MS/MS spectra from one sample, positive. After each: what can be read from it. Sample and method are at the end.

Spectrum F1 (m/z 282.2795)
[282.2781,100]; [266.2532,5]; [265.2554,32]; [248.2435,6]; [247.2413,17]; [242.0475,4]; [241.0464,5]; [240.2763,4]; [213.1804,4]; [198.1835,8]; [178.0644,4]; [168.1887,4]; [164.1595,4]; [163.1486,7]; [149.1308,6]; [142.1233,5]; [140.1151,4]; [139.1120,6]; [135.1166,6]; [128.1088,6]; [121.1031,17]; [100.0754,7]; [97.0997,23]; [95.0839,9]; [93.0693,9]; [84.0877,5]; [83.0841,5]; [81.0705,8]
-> Composition C18H36NO+; not identified further. Elutes at 9.3 min.

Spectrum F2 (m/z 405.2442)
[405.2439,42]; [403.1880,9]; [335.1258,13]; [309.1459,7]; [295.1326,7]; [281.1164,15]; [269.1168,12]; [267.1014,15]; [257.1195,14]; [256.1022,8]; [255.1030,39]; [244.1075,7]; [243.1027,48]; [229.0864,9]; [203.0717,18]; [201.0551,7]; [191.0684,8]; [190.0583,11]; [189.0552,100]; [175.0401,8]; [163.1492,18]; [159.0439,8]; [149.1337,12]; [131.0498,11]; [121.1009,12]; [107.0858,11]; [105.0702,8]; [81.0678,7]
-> Small ions: 121.1009 C9H13+, 107.0858 C8H11+, 105.0702 C8H9+. Elutes at 9.6 min.

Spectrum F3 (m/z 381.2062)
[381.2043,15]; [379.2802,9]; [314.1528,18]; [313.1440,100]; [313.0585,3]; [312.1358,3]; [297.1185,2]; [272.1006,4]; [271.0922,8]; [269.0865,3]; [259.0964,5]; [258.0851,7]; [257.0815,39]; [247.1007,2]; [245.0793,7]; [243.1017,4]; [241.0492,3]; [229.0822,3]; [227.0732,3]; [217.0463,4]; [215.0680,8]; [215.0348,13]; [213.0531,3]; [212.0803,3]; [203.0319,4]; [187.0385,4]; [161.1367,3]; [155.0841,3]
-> C24H29O4+; most likely C24H28O4 as [M+H]+. No structure assigned. Class: Coumarins and derivatives. Confidence 0.84. Elutes at 9.5 min.
Candidates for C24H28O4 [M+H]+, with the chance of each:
Ponfolin, C=CC(C)(C)Oc1c2c(c(C(C)(C)C=C)c3oc(=O)ccc13)OC(C)(C)C=C2 (0.48)
Clausarin, C=CC(C)(C)c1cc2c(O)c3c(c(C(C)(C)C=C)c2oc1=O)OC(C)(C)C=C3 (0.06)
none of these (0.46)
Annotated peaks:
187.0385 = C11H7O3+ (C13H22O lost)
243.1017 = C15H15O3+ (C9H14O lost)
257.0815 = C15H13O4+ (C9H16 lost)
259.0964 = C15H15O4+ (C9H14 lost)
313.1440 = C19H21O4+ (C5H8 lost)
381.2043 = C24H29O4+ (precursor)

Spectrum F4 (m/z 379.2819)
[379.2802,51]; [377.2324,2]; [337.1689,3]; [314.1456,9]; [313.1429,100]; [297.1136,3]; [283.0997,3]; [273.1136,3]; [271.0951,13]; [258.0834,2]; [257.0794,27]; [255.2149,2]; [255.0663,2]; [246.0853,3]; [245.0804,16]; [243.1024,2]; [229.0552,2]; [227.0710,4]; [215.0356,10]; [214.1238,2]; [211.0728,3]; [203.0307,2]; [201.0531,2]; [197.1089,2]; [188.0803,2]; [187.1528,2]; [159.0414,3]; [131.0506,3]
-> Composition C21H40NaO4+; not identified further. Another ion of the same compound would help confirm this. Some main peaks are unassigned, so the spectrum may be mixed. Elutes at 9.5 min.

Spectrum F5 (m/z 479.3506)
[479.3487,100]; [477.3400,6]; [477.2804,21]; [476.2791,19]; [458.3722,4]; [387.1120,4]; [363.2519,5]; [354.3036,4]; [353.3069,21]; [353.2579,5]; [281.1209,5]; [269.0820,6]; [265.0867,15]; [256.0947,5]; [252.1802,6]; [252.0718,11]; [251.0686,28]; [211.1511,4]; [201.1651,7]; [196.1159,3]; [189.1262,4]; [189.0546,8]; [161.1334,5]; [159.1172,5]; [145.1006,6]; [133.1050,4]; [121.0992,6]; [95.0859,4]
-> Tentative composition C30H48NaO3+. This scan alone may not settle the call. Elutes at 9.4 min.

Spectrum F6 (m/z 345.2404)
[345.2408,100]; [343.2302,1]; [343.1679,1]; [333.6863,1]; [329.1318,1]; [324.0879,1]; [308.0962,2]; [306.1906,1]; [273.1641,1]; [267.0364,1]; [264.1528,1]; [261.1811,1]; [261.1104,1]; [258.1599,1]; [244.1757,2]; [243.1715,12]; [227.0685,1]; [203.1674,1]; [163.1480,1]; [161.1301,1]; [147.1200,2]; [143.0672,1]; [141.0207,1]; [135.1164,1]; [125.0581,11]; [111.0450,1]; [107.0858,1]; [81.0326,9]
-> Tentative composition C20H34NaO3+. This scan alone may not settle the call. Confidence 0.80. Elutes at 9.4 min.
Annotated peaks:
81.0326 = C5H5O+
107.0858 = C8H11+
125.0581 = C5H10NaO2+
135.1164 = C10H15+
143.0672 = C5H12NaO3+
163.1480 = C12H19+ (C8H15NaO3 lost)
243.1715 = C15H24NaO+ (C5H10O2 lost)
261.1811 = C15H26NaO2+ (C5H8O lost)
345.2408 = C20H34NaO3+ (precursor)

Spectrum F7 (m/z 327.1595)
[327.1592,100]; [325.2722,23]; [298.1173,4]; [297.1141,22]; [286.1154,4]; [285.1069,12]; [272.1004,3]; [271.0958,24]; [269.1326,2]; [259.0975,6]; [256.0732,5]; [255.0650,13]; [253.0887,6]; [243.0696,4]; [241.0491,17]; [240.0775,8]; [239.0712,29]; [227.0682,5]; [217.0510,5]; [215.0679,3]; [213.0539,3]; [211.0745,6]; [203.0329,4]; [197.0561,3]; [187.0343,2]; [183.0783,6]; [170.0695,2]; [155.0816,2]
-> Tentatively Dentatin, C=CC(C)(C)c1c2c(c(OC)c3ccc(=O)oc13)C=CC(C)(C)O2 or a related isomer (C20H22O4, [M+H]+). Confidence 0.50. Elutes at 9.5 min.
Candidates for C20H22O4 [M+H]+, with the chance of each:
Dentatin, C=CC(C)(C)c1c2c(c(OC)c3ccc(=O)oc13)C=CC(C)(C)O2 (0.37)
C=CC(C)(C)c1c(OC)c2c(c3ccc(=O)oc13)OC(C)(C)C=C2 (0.25)
none of these (0.38)
Annotated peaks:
203.0329 = C11H7O4+ (C9H16 lost)
211.0745 = C14H11O2+ (C6H12O2 lost)
213.0539 = C13H9O3+ (C7H14O lost)
239.0712 = C15H11O3+ (C5H12O lost)
241.0491 = C14H9O4+ (C6H14 lost)
255.0650 = C15H11O4+ (C5H12 lost)
256.0732 = C15H12O4+•
259.0975 = C15H15O4+ (C5H8 lost)
271.0958 = C16H15O4+ (C4H8 lost)
327.1592 = C20H23O4+ (precursor)

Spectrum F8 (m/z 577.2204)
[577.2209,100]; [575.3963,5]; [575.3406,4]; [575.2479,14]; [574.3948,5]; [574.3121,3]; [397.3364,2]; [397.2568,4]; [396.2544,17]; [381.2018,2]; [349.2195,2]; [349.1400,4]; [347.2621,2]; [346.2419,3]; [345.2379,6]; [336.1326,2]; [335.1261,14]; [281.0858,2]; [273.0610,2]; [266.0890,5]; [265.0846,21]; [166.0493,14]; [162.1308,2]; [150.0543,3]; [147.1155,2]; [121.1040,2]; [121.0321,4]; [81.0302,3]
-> Composition C34H34NaO7+; not identified further. This scan alone may not settle the call. Elutes at 9.5 min.

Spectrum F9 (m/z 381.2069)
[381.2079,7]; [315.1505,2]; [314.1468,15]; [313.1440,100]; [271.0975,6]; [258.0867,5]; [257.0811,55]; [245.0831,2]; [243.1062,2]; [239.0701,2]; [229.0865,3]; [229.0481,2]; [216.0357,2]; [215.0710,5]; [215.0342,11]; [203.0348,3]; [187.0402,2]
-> C24H29O4+; most likely C24H28O4 as [M+H]+. No structure assigned. Class: Coumarins and derivatives. Confidence 0.87. Elutes at 9.3 min.
Candidates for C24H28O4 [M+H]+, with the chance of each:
Ponfolin, C=CC(C)(C)Oc1c2c(c(C(C)(C)C=C)c3oc(=O)ccc13)OC(C)(C)C=C2 (0.48)
Clausarin, C=CC(C)(C)c1cc2c(O)c3c(c(C(C)(C)C=C)c2oc1=O)OC(C)(C)C=C3 (0.06)
none of these (0.46)
Annotated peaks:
215.0342 = C12H7O4+ (C12H22 lost)
215.0710 = C13H11O3+ (C11H18O lost)
257.0811 = C15H13O4+ (C9H16 lost)
271.0975 = C16H15O4+ (C8H14 lost)
313.1440 = C19H21O4+ (C5H8 lost)
381.2079 = C24H29O4+ (precursor)

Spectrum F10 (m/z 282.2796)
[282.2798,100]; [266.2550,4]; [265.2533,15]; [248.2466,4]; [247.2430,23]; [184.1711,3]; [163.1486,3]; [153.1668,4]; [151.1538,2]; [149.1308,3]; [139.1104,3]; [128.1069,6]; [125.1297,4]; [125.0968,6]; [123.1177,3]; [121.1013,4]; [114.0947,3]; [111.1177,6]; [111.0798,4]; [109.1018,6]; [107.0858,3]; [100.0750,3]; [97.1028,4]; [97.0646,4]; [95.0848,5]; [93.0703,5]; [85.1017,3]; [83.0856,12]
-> A weak lead: FA 18:1 amide, C18H35NO, [M+H]+. Confidence 0.70. Elutes at 9.3 min.
Annotated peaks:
83.0856 = C6H11+ (C12H25NO lost)
85.1017 = C6H13+ (C12H23NO lost)
93.0703 = C7H9+ (C11H27NO lost)
95.0848 = C7H11+ (C11H25NO lost)
97.0646 = C6H9O+ (C12H27N lost)
100.0750 = C5H10NO+ (C13H26 lost)
107.0858 = C8H11+ (C10H25NO lost)
109.1018 = C8H13+ (C10H23NO lost)
111.0798 = C7H11O+ (C11H25N lost)
111.1177 = C8H15+ (C10H21NO lost)
121.1013 = C9H13+ (C9H23NO lost)
125.0968 = C8H13O+ (C10H23N lost)
128.1069 = C7H14NO+ (C11H22 lost)
247.2430 = C18H31+ (H2O + NH3 lost)
265.2533 = C18H33O+ (NH3 lost)
282.2798 = C18H36NO+ (precursor)

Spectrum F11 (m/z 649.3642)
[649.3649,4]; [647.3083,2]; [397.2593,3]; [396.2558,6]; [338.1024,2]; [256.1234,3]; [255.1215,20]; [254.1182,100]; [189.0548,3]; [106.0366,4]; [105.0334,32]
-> Ranked ion formulas (unconfirmed): C41H49N2O5+ 0.14. Elutes at 9.5 min.

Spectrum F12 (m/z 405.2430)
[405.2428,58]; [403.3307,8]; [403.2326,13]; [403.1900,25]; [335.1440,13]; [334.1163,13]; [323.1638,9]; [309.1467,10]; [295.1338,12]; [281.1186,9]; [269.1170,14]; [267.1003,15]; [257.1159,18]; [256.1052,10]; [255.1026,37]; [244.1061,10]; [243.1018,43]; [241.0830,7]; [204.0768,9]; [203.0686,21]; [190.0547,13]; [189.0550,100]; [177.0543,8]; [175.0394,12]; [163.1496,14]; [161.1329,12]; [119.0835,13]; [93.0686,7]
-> Small ions: 161.1329 C12H17+. Elutes at 9.6 min.

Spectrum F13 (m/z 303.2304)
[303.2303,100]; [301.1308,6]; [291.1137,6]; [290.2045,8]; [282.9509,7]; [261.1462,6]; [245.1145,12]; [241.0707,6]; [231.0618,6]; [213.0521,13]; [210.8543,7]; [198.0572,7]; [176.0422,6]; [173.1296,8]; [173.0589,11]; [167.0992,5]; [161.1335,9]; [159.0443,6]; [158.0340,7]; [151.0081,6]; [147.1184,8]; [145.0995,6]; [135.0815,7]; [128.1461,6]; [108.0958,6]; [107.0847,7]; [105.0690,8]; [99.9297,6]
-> Tentative composition C18H32NaO2+. Another ion of the same compound would help confirm this. Elutes at 9.4 min.

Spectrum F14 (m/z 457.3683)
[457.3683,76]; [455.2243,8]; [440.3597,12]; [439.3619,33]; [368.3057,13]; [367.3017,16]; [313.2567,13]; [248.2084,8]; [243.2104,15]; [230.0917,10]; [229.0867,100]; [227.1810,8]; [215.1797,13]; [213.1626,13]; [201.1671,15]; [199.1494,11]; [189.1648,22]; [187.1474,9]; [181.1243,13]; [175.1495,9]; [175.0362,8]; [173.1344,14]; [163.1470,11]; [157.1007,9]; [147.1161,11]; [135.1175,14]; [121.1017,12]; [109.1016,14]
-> Composition C30H49O3+; not identified further. Elutes at 9.4 min.

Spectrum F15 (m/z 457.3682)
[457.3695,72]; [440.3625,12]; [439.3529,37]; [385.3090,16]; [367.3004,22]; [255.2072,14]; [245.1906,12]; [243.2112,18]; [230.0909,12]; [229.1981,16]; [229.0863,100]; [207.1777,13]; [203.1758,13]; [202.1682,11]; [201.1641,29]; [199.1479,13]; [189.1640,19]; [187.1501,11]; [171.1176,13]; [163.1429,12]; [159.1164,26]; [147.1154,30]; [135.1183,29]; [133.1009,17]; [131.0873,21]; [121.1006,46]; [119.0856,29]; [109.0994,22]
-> Composition C30H49O3+; not identified further. Elutes at 9.4 min.

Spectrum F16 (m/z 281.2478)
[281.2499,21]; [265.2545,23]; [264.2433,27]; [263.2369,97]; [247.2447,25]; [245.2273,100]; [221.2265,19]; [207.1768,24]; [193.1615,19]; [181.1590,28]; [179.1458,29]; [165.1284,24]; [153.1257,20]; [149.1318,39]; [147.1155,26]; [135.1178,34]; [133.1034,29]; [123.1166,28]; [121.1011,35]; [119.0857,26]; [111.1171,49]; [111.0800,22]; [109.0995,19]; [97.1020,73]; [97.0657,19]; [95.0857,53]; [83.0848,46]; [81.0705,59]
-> C18H33O2+; most likely C18H32O2 as [M+H]+. No structure assigned. Class: Fatty Acyls. Confidence 0.82. Elutes at 9.5 min.
Annotated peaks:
81.0705 = C6H9+
83.0848 = C6H11+ (C12H22O2 lost)
95.0857 = C7H11+ (C11H22O2 lost)
97.0657 = C6H9O+ (C12H24O lost)
97.1020 = C7H13+ (C11H20O2 lost)
111.0800 = C7H11O+ (C11H22O lost)
111.1171 = C8H15+ (C10H18O2 lost)
119.0857 = C9H11+ (C9H22O2 lost)
121.1011 = C9H13+ (C9H20O2 lost)
123.1166 = C9H15+ (C9H18O2 lost)
149.1318 = C11H17+ (C7H16O2 lost)
181.1590 = C12H21O+ (C6H12O lost)
221.2265 = C16H29+ (C2H4O2 lost)
245.2273 = C18H29+ (2 H2O lost)
263.2369 = C18H31O+ (H2O lost)
281.2499 = C18H33O2+ (precursor)

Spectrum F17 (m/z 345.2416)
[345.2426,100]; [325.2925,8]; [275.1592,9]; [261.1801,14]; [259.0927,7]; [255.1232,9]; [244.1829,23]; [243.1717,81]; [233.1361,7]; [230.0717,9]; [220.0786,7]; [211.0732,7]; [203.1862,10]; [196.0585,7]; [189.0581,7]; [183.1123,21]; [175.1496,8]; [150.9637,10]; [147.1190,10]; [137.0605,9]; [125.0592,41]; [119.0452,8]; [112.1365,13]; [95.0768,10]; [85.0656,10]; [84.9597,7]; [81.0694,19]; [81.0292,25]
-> Small ions: 81.0694 C6H9+. Elutes at 9.6 min.

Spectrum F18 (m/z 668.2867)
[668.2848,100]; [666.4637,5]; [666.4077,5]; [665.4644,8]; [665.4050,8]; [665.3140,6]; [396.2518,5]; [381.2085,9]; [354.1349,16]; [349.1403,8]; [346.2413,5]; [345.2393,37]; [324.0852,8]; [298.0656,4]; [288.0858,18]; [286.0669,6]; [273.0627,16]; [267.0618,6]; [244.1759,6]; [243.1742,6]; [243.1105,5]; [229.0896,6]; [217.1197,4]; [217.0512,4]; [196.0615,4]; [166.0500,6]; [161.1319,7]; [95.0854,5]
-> C39H42NO9+; most likely C39H41NO9 as [M+H]+. No structure assigned. Class: Quinolines and derivatives. This scan alone may not settle the call. Confidence 0.91. Elutes at 9.6 min.
Candidates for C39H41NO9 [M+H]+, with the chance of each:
C=CC(C)(C)c1cc2c(O)c3c(c(C(C)(C)C=C)c2oc1=O)OC(C)(C)CC3c1c(OC)cc(O)c2c(=O)c3ccc(O)c(OC)c3[nH]c12 (0.23)
none of these (0.77)
Annotated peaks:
95.0854 = C7H11+
161.1319 = C12H17+
166.0500 = C8H8NO3+
243.1105 = C11H17NO5+•
243.1742 = C17H23O+
273.0627 = C14H11NO5+•
286.0669 = C12H14O8+•
288.0858 = C15H14NO5+
324.0852 = C18H14NO5+
354.1349 = C20H20NO5+
381.2085 = C27H27NO+•
396.2518 = C25H34NO3+
668.2848 = C39H42NO9+ (precursor)

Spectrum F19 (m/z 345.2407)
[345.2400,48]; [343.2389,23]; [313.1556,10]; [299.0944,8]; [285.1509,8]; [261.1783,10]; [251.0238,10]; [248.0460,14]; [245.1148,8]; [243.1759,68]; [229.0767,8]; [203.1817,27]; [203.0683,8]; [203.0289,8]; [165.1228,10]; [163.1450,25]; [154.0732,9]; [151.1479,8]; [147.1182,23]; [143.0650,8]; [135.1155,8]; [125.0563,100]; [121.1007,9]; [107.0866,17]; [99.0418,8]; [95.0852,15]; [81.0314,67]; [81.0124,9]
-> Tentative composition C20H34NaO3+. Confidence 0.60. Elutes at 9.7 min.
Annotated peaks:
81.0314 = C3H6NaO+
95.0852 = C7H11+
99.0418 = C3H8NaO2+
121.1007 = C9H13+
125.0563 = C5H10NaO2+
151.1479 = C11H19+ (C9H15NaO3 lost)
203.0683 = C10H12NaO3+ (C10H22 lost)
245.1148 = C13H18NaO3+ (C7H16 lost)
345.2400 = C20H34NaO3+ (precursor)

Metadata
Sample origin: Citrus sinensis
Instrument: maXis 4G
Preparation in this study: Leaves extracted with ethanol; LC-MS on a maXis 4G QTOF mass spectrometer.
Method: maXis 4G LC-MS
Material: leaf
Extract: ethanol
Data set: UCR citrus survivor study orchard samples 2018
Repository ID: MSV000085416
